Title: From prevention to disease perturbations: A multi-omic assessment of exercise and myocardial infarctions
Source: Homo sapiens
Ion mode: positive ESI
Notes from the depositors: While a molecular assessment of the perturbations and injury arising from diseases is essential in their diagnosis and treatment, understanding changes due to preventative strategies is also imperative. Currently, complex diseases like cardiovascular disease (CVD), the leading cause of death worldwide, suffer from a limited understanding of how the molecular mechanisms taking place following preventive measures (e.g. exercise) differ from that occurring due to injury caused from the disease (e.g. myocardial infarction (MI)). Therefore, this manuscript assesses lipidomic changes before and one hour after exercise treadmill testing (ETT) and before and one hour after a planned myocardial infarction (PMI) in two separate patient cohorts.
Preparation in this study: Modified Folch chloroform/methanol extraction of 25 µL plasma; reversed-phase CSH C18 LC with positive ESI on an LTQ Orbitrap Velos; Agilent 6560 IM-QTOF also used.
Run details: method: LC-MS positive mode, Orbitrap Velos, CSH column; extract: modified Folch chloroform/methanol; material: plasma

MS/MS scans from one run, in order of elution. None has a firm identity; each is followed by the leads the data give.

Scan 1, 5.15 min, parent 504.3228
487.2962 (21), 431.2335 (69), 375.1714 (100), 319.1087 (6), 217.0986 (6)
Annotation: Ion formula probably C29H47NO4P+. Confidence 0.59.
Structure candidates for C29H43O4P [M+NH4]+, most likely first: CC(C)(C)c1cc2c(c(C(C)(C)C)c1)OP(=O)(O)Oc1c(cc(C(C)(C)C)cc1C(C)(C)C)C2, p=0.47; something else, p=0.53
Fragment ions: 217.0986 = C10H18O3P+; 319.1087 = C17H20O4P+; 375.1714 = C21H28O4P+; 431.2335 = C25H36O4P+; 487.2962 = C29H44O4P+

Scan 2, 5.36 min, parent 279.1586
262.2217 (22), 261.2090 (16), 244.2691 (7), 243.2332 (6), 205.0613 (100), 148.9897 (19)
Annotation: Composition C16H23O4+; not identified further. This scan alone may not settle the call. Some main peaks are unassigned, so the spectrum may be mixed.

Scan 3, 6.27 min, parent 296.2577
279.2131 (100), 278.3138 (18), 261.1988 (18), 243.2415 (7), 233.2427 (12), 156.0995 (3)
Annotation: Composition C18H34NO2+; not identified further. This scan alone may not settle the call. Some main peaks are unassigned, so the spectrum may be mixed.
